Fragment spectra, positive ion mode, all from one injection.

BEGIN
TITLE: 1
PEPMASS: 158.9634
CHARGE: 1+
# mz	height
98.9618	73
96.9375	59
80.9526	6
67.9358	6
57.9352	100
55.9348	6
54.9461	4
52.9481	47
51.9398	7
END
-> Likely inorganic or metal-containing ion.

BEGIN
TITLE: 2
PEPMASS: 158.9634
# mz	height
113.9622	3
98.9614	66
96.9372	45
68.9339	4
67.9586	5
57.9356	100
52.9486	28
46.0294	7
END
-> Likely inorganic or metal-containing ion.

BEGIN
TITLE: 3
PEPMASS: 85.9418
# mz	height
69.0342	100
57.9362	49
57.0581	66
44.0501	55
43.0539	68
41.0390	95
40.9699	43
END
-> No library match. Formula: undetermined.

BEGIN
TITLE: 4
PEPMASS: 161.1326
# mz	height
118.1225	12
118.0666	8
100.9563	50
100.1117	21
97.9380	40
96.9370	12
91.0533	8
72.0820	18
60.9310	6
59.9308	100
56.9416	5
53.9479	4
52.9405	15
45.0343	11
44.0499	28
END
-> Tentative composition C12H17+. The call may need more than this one scan. Some main peaks are unassigned, so the spectrum may be mixed.

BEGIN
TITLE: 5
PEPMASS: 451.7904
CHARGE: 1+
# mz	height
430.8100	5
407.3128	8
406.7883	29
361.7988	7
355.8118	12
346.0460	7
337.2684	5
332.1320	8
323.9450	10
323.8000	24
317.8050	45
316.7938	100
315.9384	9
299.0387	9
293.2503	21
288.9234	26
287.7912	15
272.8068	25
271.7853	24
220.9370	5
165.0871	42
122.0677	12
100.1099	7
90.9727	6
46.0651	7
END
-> Likely inorganic or metal-containing ion.

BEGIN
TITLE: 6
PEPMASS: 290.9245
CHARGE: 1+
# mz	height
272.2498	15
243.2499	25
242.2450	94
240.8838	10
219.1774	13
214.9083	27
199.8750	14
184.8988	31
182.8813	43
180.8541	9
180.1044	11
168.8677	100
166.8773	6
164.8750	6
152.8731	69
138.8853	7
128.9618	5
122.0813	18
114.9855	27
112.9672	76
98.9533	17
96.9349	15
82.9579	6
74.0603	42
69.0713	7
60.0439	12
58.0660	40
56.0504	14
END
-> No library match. Formula: undetermined. By mass alone: 74.0603 C3H8NO+, 60.0439 C2H6NO+.

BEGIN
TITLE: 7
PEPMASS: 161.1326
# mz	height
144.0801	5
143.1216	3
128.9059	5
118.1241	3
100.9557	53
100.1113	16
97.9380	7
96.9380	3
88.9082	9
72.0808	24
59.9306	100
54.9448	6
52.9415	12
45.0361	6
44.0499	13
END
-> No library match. Formula: undetermined.

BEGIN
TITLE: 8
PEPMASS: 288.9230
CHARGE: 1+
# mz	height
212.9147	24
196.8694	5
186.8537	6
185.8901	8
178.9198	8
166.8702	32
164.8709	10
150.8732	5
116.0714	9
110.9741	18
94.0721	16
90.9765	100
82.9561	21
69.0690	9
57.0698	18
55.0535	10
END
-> Likely inorganic or metal-containing ion.

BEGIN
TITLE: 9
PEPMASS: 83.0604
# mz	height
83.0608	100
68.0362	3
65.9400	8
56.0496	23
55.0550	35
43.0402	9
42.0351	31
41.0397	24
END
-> Tentative composition C4H7N2+. The call may need more than this one scan.

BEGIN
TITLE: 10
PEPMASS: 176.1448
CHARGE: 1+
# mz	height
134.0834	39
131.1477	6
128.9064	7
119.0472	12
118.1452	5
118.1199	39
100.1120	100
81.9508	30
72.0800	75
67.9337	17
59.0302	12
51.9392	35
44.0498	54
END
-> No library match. Formula: undetermined. By mass alone: 100.1120 C6H14N+, 44.0498 C2H6N+.

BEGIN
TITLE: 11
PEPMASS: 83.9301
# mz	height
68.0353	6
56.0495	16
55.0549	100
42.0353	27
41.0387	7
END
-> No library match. Formula: undetermined.

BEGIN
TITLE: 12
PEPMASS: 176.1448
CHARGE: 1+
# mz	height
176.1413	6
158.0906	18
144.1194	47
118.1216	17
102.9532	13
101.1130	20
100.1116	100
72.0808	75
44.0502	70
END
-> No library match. Formula: undetermined. Neutral losses: CH4O to 144.1194. By mass alone: 100.1116 C6H14N+, 72.0808 C4H10N+.

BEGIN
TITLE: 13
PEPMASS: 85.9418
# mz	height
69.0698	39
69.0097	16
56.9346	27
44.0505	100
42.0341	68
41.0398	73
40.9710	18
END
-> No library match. Formula: undetermined.

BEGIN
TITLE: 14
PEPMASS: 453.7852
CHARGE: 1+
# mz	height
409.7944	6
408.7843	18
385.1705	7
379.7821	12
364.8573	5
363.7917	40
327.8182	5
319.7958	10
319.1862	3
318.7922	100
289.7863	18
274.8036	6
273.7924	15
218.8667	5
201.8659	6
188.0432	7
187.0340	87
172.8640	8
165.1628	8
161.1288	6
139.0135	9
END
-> Likely inorganic or metal-containing ion.

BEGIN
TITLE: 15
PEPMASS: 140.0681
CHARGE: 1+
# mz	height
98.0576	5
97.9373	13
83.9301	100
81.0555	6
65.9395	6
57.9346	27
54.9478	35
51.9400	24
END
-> Likely inorganic or metal-containing ion.

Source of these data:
Species: Homo sapiens
MS platform: 6545 Q-TOF LC/MS
Project: Metabolomics Workbench ST001753 - GNPS Modifying Chromatography Conditions for Improved Unknown Feature Identification in Untargeted Metabolomics
